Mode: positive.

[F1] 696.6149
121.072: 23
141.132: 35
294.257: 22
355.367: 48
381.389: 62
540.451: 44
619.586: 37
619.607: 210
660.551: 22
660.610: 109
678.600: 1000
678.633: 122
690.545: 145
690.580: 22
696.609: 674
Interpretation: Likely formula C42H81NO6 ([M+H]+, ion C42H82NO6+). Estimated probability 0.71. RT 704 s.
Peak formulas, by exact mass: 619.607 C41H79O3+ (loss of CH3NO3); 678.600 C42H80NO5+ (loss of H2O); 696.609 precursor

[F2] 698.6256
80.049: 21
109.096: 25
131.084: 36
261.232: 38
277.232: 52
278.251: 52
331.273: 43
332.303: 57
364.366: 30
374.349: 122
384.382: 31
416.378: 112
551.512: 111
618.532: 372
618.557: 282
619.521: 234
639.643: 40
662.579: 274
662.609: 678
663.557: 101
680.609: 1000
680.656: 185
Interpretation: Tentative composition C42H84NO6+. RT 702 s.

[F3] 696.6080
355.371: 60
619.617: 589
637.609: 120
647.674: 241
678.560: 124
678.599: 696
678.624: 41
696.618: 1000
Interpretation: Likely inorganic or metal-containing ion. Estimated probability 0.80. RT 696 s.

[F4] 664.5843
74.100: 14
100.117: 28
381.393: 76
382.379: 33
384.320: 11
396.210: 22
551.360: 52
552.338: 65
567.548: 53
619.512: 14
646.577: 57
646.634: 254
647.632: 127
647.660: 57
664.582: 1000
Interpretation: Ion formula C39H79NNaO5+; adduct and structure open. Another ion of the same compound would help confirm this. RT 702 s.

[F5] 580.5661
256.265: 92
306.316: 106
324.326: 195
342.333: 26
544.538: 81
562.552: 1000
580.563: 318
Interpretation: Tentatively the lipid Cer 37:1;O2 (C37H73NO3, [M+H]+). Estimated probability 0.54. RT 709 s.
Peak formulas, by exact mass: 256.265 C16H34NO+; 306.316 C21H40N+; 324.326 C21H42NO+; 562.552 C37H72NO2+ (loss of H2O); 580.563 precursor

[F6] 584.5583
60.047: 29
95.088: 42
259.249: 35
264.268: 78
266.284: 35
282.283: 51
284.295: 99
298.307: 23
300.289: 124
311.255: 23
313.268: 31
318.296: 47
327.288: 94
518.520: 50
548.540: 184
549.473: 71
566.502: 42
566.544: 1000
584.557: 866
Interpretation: Ion formula C36H74NO4+; adduct and structure open. This scan alone may not settle the call. RT 696 s.

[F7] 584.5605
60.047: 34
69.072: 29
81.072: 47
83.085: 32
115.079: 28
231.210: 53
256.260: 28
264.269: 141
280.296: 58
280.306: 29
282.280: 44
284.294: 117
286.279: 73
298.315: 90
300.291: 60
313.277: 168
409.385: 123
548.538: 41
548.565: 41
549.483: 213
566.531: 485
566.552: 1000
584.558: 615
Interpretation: Likely formula C36H73NO4 ([M+H]+, ion C36H74NO4+). Likely class: Sphingolipids. Estimated probability 0.94. RT 698 s.
Peak formulas, by exact mass: 231.210 C17H27+; 264.269 C18H34N+; 282.280 C18H36NO+; 284.294 C18H38NO+; 300.291 C18H38NO2+; 548.538 C36H70NO2+ (loss of 2 H2O); 566.552 C36H72NO3+ (loss of H2O); 584.558 precursor

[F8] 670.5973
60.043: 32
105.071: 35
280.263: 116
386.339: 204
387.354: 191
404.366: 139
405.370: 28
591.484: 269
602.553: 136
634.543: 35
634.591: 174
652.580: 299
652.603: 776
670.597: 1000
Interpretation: Tentative composition C40H80NO6+. This scan alone may not settle the call. RT 709 s.

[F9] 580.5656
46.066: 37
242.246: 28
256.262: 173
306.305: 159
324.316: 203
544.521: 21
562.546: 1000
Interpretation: Ion formula C37H74NO3+; adduct and structure open. Much of the strong signal is not assigned to this ion. RT 698 s.

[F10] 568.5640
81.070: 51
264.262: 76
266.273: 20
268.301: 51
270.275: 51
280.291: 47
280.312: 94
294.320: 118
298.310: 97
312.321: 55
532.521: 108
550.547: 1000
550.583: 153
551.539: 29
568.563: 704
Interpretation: Ion formula C36H74NO3+; adduct and structure open. RT 712 s.

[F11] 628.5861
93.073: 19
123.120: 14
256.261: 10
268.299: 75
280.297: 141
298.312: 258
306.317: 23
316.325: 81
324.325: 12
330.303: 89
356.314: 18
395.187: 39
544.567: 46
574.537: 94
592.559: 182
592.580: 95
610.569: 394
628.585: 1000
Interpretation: Ion formula C38H78NO5+; adduct and structure open. This scan alone may not settle the call. RT 704 s.

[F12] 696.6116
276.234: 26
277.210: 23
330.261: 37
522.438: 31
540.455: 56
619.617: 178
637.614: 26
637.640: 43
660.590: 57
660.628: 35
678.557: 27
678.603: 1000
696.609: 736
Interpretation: Likely inorganic or metal-containing ion. Estimated probability 0.80. RT 703 s.

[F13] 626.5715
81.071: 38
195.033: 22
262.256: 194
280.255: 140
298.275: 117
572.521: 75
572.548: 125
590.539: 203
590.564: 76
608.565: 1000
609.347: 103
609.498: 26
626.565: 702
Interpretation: Probably Cer 38:1;O4, C38H75NO5, as [M+H]+. Estimated probability 0.84. RT 700 s.
Peak formulas, by exact mass: 298.275 C18H36NO2+; 572.521 C34H70NO5+ (loss of C4H6); 608.565 C38H74NO4+ (loss of H2O); 626.565 precursor

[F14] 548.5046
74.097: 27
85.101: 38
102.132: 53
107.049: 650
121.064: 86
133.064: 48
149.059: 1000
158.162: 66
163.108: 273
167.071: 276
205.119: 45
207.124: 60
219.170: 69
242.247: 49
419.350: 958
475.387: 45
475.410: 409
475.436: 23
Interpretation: [M+NH4]+ of C35H62O3; probably Irganox 1076, CCCCCCCCCCCCCCCCCCOC(=O)CCc1cc(C(C)(C)C)c(O)c(C(C)(C)C)c1 or a near isomer. Likely class: Fatty Acyls. Estimated probability 0.79. RT 693 s.
Peak formulas, by exact mass: 107.049 C7H7O+; 121.064 C8H9O+; 133.064 C9H9O+; 149.059 C9H9O2+; 167.071 C9H11O3+; 242.247 C15H32NO+; 419.350 C27H47O3+
Possible structures for C35H62O3 [M+NH4]+ (probability): Irganox 1076, CCCCCCCCCCCCCCCCCCOC(=O)CCc1cc(C(C)(C)C)c(O)c(C(C)(C)C)c1, p=0.79; something else, p=0.21

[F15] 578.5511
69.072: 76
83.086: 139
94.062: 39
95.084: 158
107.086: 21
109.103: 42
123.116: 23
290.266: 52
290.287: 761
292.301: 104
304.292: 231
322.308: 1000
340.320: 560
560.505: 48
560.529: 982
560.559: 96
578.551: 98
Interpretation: Likely formula C37H71NO3 ([M+H]+, ion C37H72NO3+). Estimated probability 0.84. RT 703 s.
Peak formulas, by exact mass: 83.086 C6H11+; 290.266 C16H36NO3+; 290.287 C20H36N+; 292.301 C20H38N+; 322.308 C21H40NO+; 340.320 C21H42NO2+; 578.551 precursor

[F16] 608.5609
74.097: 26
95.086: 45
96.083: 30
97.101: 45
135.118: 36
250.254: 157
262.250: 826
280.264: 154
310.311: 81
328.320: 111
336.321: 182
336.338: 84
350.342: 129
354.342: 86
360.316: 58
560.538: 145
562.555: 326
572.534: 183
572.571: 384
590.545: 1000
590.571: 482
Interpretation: Ion formula C38H74NO4+; adduct and structure open. This scan alone may not settle the call. RT 709 s.

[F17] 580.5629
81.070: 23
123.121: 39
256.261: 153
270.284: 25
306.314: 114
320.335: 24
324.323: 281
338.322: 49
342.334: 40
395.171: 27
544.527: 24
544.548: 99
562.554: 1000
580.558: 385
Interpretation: Tentatively the lipid Cer 37:1;O2 (C37H73NO3, [M+H]+). Estimated probability 0.54. RT 704 s.
Peak formulas, by exact mass: 256.261 C16H34NO+; 306.314 C21H40N+; 342.334 C21H44NO2+; 544.548 C37H70NO+ (loss of 2 H2O); 562.554 C37H72NO2+ (loss of H2O)

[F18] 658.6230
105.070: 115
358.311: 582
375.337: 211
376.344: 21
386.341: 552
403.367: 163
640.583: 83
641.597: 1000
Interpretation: Tentative composition C42H80N3O2+. Estimated probability 0.65. RT 709 s.
Peak formulas, by exact mass: 105.070 C8H9+; 358.311 C24H40NO+; 375.337 C24H43N2O+; 386.341 C26H44NO+; 403.367 C26H47N2O+; 641.597 C42H77N2O2+ (loss of NH3)
Possible structures for C42H76N2O2 [M+NH4]+ (probability): CCCCCCCCCCCCCCCCCC(=O)NCc1cccc(CNC(=O)CCCCCCCCCCCCCCC)c1 (in silico), p=0.20; something else, p=0.80

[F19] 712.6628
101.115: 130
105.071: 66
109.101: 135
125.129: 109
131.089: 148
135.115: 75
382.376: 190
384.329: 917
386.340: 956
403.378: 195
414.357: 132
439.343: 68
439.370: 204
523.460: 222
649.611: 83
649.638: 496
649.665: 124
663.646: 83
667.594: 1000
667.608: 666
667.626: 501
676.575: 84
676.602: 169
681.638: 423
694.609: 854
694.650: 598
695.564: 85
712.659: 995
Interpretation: Precursor loses H2O to 694.650, C2H7N to 667.608. Fragments with one fitting formula: 109.101 C8H13+, 105.071 C8H9+. RT 704 s.

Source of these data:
Source given for the study: unidentified soil organisms
MS platform: TripleTOF 5600
Method: positive mode, TripleTOF 5600
Material: soil
Study: Nitrogen deposition soil samples
